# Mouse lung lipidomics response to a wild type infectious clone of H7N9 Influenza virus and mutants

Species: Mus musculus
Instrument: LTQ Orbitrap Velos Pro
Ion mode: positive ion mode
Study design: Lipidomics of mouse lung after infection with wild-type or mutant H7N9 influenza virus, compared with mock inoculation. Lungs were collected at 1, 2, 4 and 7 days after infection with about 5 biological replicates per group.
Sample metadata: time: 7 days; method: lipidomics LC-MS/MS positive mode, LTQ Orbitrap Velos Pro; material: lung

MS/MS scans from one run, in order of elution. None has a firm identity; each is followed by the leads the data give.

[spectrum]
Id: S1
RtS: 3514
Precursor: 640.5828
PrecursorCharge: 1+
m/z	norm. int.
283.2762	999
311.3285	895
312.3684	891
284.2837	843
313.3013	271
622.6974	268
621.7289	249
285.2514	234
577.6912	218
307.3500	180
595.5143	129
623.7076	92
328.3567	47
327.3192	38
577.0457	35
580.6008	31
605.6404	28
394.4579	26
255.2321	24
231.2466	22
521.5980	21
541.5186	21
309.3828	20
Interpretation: Ion formula probably C39H78NO5+. Some main peaks are unassigned, so the spectrum may be mixed.

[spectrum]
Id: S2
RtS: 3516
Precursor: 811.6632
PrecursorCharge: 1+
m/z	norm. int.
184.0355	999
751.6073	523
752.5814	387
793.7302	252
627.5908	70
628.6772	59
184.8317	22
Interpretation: Likely the lipid SM 42:3;O2 (C47H91N2O6P, [M+H]+). Another ion of the same compound would help confirm this.
Peak formulas, by exact mass: m/z 184.0355 C4H11NO5P+; m/z 751.6073 C44H84N2O5P+ (loss of C3H8O)

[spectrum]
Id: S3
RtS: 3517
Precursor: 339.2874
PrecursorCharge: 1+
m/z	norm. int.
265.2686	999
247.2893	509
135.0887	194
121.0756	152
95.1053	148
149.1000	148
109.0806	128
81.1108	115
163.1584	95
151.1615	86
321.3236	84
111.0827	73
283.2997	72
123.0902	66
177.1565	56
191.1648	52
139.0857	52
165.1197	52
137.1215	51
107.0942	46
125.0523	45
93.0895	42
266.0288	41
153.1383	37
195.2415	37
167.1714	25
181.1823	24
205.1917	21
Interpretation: Composition C21H39O3+; not identified further. This scan alone may not settle the call. Some main peaks are unassigned, so the spectrum may be mixed.

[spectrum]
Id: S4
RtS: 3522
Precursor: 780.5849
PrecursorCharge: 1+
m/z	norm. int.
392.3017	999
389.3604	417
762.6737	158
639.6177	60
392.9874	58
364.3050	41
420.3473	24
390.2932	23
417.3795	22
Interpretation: Composition C45H83NO7P+; not identified further. Likely class: Glycerophospholipids. This scan alone may not settle the call.
Peak formulas, by exact mass: m/z 389.3604 C23H49O4+

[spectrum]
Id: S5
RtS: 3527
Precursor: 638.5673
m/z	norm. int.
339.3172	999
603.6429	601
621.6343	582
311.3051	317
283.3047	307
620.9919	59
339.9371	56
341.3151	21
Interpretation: Composition C39H76NO5+; not identified further. This scan alone may not settle the call. Some main peaks are unassigned, so the spectrum may be mixed.

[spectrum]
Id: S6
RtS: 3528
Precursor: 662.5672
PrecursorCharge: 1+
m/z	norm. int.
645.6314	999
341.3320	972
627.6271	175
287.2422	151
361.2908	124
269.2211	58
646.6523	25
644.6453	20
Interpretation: Composition C41H76NO5+; not identified further. This scan alone may not settle the call. Some main peaks are unassigned, so the spectrum may be mixed.

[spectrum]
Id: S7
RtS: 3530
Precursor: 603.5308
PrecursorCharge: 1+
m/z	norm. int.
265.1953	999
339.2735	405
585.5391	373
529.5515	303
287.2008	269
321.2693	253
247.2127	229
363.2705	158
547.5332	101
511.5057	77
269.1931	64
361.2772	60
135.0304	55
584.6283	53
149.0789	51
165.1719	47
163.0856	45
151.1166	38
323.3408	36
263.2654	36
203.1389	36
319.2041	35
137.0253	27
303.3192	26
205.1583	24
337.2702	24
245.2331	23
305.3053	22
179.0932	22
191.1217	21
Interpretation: Ion formula probably C39H71O4+. This scan alone may not settle the call.

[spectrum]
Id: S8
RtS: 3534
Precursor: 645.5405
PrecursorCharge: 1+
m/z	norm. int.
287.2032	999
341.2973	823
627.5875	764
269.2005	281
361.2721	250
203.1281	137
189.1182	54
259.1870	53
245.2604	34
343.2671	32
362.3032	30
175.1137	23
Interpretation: Ion formula probably C41H73O5+.

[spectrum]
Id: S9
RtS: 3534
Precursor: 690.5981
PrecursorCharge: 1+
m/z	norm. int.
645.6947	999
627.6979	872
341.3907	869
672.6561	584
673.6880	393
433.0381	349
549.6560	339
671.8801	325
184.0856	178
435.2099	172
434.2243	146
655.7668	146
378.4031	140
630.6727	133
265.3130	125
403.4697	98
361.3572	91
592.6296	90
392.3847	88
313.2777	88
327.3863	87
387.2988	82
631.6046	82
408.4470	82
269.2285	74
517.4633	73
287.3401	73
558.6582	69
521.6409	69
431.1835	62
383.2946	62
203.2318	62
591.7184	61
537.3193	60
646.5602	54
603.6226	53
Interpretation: Ion formula probably C43H80NO5+. Some main peaks are unassigned, so the spectrum may be mixed.

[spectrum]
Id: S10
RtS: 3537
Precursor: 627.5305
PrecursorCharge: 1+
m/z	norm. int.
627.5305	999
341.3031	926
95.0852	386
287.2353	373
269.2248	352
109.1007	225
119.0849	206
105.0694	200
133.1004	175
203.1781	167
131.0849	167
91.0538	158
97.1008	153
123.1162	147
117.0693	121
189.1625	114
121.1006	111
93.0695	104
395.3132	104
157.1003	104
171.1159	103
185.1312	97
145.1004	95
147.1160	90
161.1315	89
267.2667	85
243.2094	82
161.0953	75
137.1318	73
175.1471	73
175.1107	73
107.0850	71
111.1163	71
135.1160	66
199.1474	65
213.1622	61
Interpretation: Ion formula probably C41H71O4+.
Peak formulas, by exact mass: m/z 91.0538 C7H7+; m/z 93.0695 C7H9+; m/z 95.0852 C7H11+; m/z 97.1008 C7H13+; m/z 105.0694 C8H9+; m/z 107.0850 C8H11+; m/z 109.1007 C8H13+; m/z 111.1163 C8H15+; m/z 117.0693 C9H9+; m/z 119.0849 C9H11+; m/z 121.1006 C9H13+; m/z 123.1162 C9H15+; m/z 131.0849 C10H11+; m/z 133.1004 C10H13+; m/z 135.1160 C10H15+; m/z 137.1318 C10H17+; m/z 145.1004 C11H13+; m/z 147.1160 C11H15+; m/z 157.1003 C12H13+; m/z 161.0953 C11H13O+; m/z 161.1315 C12H17+; m/z 171.1159 C13H15+; m/z 175.1107 C12H15O+; m/z 175.1471 C13H19+; m/z 185.1312 C14H17+; m/z 189.1625 C14H21+; m/z 199.1474 C15H19+; m/z 203.1781 C15H23+; m/z 213.1622 C16H21+; m/z 243.2094 C18H27+; m/z 267.2667 C18H35O+; m/z 269.2248 C20H29+; m/z 287.2353 C20H31O+; m/z 341.3031 C21H41O3+; m/z 395.3132 C24H43O4+; m/z 627.5305 precursor

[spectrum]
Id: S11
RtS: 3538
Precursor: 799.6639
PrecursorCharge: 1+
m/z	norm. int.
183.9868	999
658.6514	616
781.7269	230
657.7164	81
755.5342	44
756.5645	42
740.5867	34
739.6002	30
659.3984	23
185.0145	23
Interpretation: Composition C46H92N2O6P+; not identified further.

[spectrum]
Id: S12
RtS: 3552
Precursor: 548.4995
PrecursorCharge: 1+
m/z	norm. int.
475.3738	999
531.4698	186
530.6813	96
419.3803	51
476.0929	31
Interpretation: Composition C35H66NO3+; not identified further. This scan alone may not settle the call. Some main peaks are unassigned, so the spectrum may be mixed.

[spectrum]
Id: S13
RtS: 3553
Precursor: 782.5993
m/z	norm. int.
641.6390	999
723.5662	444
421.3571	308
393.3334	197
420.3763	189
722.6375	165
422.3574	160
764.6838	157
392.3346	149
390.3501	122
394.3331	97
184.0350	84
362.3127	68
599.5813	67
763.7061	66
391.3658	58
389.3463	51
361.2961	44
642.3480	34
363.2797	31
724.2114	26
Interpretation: Ion formula probably C45H85NO7P+.

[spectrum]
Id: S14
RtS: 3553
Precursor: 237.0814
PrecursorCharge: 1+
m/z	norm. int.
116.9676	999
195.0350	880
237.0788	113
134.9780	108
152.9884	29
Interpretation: Likely calcium adduct ion: CaC8H21O3S+.

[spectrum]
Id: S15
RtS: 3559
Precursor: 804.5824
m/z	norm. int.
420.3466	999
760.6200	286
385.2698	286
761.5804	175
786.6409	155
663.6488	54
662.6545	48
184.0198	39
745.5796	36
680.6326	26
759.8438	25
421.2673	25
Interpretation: Likely the lipid PE O-40:4 (C45H84NO7P, [M+Na]+). Another ion of the same compound would help confirm this.
Peak formulas, by exact mass: m/z 420.3466 C26H46NO3+; m/z 761.5804 C44H83NaO6P+ (loss of HNCO)

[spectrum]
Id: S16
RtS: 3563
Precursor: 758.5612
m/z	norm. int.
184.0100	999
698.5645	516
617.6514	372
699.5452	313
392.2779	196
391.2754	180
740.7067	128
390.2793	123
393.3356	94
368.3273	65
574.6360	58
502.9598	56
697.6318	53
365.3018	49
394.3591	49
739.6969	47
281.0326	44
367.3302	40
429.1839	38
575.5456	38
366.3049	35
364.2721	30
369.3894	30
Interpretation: Ion formula probably C42H81NO8P+. This scan alone may not settle the call.
